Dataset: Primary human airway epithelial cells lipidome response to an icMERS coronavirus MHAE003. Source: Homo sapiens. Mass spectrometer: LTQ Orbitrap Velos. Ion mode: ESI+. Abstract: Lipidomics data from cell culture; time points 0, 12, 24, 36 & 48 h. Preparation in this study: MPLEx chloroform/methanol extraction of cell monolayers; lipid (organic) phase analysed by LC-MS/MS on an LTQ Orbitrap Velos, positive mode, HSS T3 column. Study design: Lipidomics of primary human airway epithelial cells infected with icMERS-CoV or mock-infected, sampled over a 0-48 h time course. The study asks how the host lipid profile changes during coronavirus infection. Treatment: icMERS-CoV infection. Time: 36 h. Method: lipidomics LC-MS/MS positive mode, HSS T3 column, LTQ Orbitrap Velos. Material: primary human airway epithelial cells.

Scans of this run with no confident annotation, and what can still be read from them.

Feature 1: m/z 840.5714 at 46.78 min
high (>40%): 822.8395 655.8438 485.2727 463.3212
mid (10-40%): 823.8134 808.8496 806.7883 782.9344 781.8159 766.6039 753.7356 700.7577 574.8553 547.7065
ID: Tentative composition C46H83NO10P+. Much of the strong signal is not assigned to this ion.

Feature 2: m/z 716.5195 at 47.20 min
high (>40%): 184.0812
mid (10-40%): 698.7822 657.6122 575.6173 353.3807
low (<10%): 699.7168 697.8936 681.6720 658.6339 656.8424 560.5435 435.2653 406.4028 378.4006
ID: Tentative composition C39H75NO8P+.

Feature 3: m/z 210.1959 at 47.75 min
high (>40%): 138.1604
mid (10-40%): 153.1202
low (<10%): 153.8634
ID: Composition C12H24N3+; not identified further. A better scan would help confirm this. Much of the strong signal is not assigned to this ion.

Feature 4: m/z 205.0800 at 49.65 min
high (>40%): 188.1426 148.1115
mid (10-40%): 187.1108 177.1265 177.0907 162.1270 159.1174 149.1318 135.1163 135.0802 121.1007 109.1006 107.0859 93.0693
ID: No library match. Formula: undetermined. Small ions: 93.0693 C7H9+.

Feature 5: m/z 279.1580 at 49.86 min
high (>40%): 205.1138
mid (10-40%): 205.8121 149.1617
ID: Tentative composition C16H23O4+. Much of the strong signal is not assigned to this ion.

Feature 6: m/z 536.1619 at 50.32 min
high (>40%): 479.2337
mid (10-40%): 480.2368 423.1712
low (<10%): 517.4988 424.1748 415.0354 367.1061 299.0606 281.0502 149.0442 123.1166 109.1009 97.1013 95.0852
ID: Likely siloxane background ion. A better scan would help confirm this. Confidence 0.89.

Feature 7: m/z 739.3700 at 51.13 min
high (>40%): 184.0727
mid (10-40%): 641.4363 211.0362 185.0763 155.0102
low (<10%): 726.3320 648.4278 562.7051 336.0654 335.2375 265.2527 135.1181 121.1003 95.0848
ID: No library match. Formula: undetermined. Small ions: 121.1003 C9H13+, 95.0848 C7H11+.

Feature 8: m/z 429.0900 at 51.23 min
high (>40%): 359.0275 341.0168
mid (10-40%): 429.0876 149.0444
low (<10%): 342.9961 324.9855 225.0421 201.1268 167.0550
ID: Likely siloxane background ion. Confidence 0.95.

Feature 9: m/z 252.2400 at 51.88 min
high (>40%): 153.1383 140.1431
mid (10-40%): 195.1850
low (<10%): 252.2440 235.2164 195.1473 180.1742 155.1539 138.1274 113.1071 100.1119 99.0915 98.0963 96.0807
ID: Likely formula C15H29N3 ([M+H]+, ion C15H30N3+). Confidence 0.76.
Peaks: 252.2440 C15H30N3+ precursor | 195.1850 C12H23N2+ loss of C3H7N | 180.1742 C12H22N+ loss of C3H8N2 | 153.1383 C9H17N2+ loss of C6H13N | 140.1431 C9H18N+ | 138.1274 C9H16N+ | 98.0963 C6H12N+

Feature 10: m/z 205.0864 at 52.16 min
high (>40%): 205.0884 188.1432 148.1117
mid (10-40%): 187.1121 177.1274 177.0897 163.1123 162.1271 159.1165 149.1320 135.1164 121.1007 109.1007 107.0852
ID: Tentative composition C12H13O3+. The call may need more than this one scan.

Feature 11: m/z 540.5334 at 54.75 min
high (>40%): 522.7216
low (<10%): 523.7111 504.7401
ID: Tentative composition C34H70NO3+. Much of the strong signal is not assigned to this ion.

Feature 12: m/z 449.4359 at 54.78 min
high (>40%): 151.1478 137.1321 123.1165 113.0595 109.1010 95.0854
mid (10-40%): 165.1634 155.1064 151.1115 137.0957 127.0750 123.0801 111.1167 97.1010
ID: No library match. Tentative formulas, best first: C30H57O2+ (score 0.79, explains 100%). Assuming C30H57O2+: fragment formulas: 165.1634 C12H21+, 155.1064 C9H15O2+, 151.1478 C11H19+, 151.1115 C10H15O+, 137.1321 C10H17+, 137.0957 C9H13O+, 127.0750 C7H11O2+, 123.1165 C9H15+, 123.0801 C8H11O+, 113.0595 C6H9O2+, 111.1167 C8H15+, 109.1010 C8H13+, 97.1010 C7H13+, 95.0854 C7H11+.

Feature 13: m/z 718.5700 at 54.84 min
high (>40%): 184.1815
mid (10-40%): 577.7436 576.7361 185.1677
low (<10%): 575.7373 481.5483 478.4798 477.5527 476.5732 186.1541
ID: Tentative composition C40H81NO7P+. A better scan would help confirm this. Confidence 0.72.

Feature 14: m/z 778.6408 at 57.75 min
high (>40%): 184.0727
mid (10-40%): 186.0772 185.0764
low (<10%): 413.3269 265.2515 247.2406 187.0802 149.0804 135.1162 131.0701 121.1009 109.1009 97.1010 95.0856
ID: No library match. Formula: undetermined. Small ions: 97.1010 C7H13+, 95.0856 C7H11+.

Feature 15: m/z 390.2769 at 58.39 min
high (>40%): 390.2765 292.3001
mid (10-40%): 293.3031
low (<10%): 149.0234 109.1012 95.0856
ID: Likely formula C20H40NO4P ([M+H]+, ion C20H41NO4P+). Confidence 0.71.
Peaks: 390.2765 C20H41NO4P+ precursor | 292.3001 C20H38N+ loss of H3PO4
Candidates for C20H40NO4P [M+H]+, with the chance of each: CCCCCC=CCC=CCCCCCCCCNCCOP(=O)(O)O (in silico) (0.16) | something else (0.84)

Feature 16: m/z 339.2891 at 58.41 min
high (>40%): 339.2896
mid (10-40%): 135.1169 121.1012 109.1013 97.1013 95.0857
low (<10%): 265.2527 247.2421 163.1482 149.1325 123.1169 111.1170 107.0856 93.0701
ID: Likely formula C21H40O4 ([M+H-H2O]+, ion C21H39O3+). Confidence 0.84.
Peaks: 339.2896 C21H39O3+ precursor | 265.2527 C18H33O+ loss of C3H6O2 | 247.2421 C18H31+ loss of C3H8O3 | 163.1482 C12H19+ | 149.1325 C11H17+ | 135.1169 C10H15+ | 123.1169 C9H15+ | 121.1012 C9H13+ | 111.1170 C8H15+ | 109.1013 C8H13+ | 107.0856 C8H11+ | 97.1013 C7H13+ | 95.0857 C7H11+ | 93.0701 C7H9+

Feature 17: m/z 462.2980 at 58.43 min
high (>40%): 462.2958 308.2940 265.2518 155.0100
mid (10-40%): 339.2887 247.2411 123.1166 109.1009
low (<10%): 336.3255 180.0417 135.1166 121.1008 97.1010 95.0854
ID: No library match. Tentative formulas, best first: C23H45NO6P+ (score 0.68, explains 100%). If right, neutral C23H44NO6P, [M+H]+. Assuming C23H45NO6P+: fragment formulas: 339.2887 C21H39O3+, 336.3255 C22H42NO+, 308.2940 C20H38NO+, 265.2518 C18H33O+, 247.2411 C18H31+, 180.0417 C5H11NO4P+, 155.0100 C3H8O5P+, 135.1166 C10H15+, 123.1166 C9H15+, 121.1008 C9H13+, 109.1009 C8H13+, 97.1010 C7H13+, 95.0854 C7H11+.

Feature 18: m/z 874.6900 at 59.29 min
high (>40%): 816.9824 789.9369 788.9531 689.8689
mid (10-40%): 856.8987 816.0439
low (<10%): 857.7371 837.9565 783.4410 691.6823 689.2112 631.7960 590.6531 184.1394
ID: Tentative composition C56H92NO6+. Much of the strong signal is not assigned to this ion.

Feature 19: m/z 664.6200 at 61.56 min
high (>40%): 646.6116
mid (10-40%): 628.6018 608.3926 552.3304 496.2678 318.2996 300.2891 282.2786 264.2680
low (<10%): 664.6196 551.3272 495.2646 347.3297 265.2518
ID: A weak lead: Cer 42:2;O3, C42H81NO4, [M+H]+. Confidence 0.62.
Peaks: 664.6196 C42H82NO4+ precursor | 646.6116 C42H80NO3+ loss of H2O | 628.6018 C42H78NO2+ loss of 2 H2O | 347.3297 C24H43O+ | 318.2996 C18H40NO3+ | 300.2891 C18H38NO2+ | 282.2786 C18H36NO+ | 265.2518 C18H33O+ | 264.2680 C18H34N+

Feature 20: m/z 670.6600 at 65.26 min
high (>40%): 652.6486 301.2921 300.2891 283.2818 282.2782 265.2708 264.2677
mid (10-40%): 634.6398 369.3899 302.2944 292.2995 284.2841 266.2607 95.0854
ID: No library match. Formula: undetermined. Losses from the precursor: H2O to 652.6486, 2 H2O to 634.6398. Small ions: 95.0854 C7H11+.

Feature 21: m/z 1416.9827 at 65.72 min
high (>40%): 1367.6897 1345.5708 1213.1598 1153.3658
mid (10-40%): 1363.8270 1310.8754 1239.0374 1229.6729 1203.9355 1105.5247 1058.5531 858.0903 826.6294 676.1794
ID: Tentative composition C77H144NO17P2+. Much of the strong signal is not assigned to this ion.

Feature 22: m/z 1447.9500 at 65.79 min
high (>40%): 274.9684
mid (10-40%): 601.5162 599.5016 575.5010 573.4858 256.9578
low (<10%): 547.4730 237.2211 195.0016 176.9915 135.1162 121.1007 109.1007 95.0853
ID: Tentative composition C79H142NaO17P2+. Confidence 0.66.
Peaks: 274.9684 C3H10NaO9P2+ | 256.9578 C3H8NaO8P2+ | 109.1007 C8H13+ | 95.0853 C7H11+

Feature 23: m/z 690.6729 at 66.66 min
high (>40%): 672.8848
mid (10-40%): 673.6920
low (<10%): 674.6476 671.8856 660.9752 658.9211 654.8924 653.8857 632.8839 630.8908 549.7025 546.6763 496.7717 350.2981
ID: Tentative composition C45H88NO3+. A better scan would help confirm this.

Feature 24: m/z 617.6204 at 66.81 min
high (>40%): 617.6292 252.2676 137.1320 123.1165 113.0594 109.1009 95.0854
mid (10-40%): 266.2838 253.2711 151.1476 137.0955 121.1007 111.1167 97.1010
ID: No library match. Tentative formulas, best first: C42H81O2+ (score 0.56, explains 84%). Assuming C42H81O2+: main product ions: 151.1476 C11H19+, 137.1320 C10H17+, 137.0955 C9H13O+, 123.1165 C9H15+, 121.1007 C9H13+, 113.0594 C6H9O2+, 111.1167 C8H15+, 109.1009 C8H13+, 97.1010 C7H13+, 95.0854 C7H11+.

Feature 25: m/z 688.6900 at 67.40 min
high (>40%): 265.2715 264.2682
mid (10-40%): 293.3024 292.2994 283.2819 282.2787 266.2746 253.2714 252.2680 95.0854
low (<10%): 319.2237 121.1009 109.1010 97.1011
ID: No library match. Formula: undetermined. Small ions: 121.1009 C9H13+, 109.1010 C8H13+, 97.1011 C7H13+, 95.0854 C7H11+.

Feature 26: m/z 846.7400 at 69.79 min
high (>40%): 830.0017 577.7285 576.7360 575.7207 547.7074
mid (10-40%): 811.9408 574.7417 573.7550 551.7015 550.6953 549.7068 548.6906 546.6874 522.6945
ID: Tentative composition C53H98NO6+. What was isolated is the M+2 isotope of that ion.

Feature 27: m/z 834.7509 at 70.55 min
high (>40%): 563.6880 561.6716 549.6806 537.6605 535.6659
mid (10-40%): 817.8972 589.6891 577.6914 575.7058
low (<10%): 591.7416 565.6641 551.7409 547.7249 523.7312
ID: Tentative composition C52H100NO6+.

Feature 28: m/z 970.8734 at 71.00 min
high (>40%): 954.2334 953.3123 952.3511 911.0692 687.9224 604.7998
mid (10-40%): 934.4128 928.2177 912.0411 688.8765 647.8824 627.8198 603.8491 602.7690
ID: Tentative composition C62H116NO6+.

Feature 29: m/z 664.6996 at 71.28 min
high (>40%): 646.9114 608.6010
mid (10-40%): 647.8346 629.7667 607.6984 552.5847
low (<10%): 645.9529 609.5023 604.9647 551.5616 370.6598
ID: Likely inorganic or metal-containing ion. A better scan would help confirm this. Confidence 0.74.
